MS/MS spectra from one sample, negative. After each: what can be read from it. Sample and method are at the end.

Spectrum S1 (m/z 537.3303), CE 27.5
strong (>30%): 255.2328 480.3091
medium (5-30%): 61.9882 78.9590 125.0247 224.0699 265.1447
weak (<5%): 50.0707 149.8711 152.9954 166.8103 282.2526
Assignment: Peaks explained: 480.3091 C23H47NO7P-, 255.2328 C16H31O2-, 125.0247 C6H5O3-, 78.9590 O3P-. Likely formula C25H51N2O8P ([M-H]-, ion C25H50N2O8P-). Class: Glycerophospholipids.
Ranked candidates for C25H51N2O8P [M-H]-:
CCCCCCCCCCCCCCCC(=O)OCC(COP(=O)(O)OCCN(C)C)OC(=O)NC (in silico) 0.15
something else 0.85

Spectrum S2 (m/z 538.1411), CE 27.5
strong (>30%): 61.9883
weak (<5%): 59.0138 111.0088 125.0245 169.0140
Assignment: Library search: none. Tentative formulas, best first: C20H28NO16- 0.89.

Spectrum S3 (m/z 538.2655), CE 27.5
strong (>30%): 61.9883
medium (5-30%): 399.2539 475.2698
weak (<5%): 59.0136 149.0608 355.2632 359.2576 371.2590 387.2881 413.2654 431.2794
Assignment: Ion formula probably C27H40NO10-.

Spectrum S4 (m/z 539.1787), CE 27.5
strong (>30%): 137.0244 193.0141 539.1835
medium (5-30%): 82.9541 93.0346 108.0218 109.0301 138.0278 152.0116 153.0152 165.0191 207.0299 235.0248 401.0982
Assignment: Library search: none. No formula scored well. Fragments with one fitting formula: 109.0301 C6H5O2-, 93.0346 C6H5O-. Often a marker: 93.0346 (phenolate); isomers are possible.

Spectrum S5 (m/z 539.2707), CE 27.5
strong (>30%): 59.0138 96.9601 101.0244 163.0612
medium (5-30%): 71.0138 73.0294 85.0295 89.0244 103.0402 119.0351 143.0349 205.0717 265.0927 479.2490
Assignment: Likely formula C22H40O11 ([M+CH3COO]-, ion C24H43O13-). Class: Fatty Acyls.

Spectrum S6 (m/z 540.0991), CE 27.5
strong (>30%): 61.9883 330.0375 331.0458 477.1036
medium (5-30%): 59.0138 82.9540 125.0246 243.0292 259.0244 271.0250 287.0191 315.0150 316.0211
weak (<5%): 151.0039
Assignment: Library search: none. No formula scored well. Fragments with one fitting formula: 125.0246 C6H5O3-, 59.0138 C2H3O2-.

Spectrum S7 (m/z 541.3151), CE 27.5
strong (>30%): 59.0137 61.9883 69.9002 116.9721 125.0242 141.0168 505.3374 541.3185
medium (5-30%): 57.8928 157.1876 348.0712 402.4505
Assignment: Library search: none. No formula scored well. Neutral losses: HCl to 505.3374. Fragments with one fitting formula: 125.0242 C6H5O3-, 59.0137 C2H3O2-.

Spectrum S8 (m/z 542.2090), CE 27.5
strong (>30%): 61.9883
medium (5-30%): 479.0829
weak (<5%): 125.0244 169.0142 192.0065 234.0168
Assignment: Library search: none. Tentative formulas, best first: C21H36NO15- 0.90.

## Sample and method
Species named by the depositors: Ardisia japonica
Instrument: Q Exactive
Dataset: Reference metabolome of Ardisia japonica, several tissues, redundant spectra removed
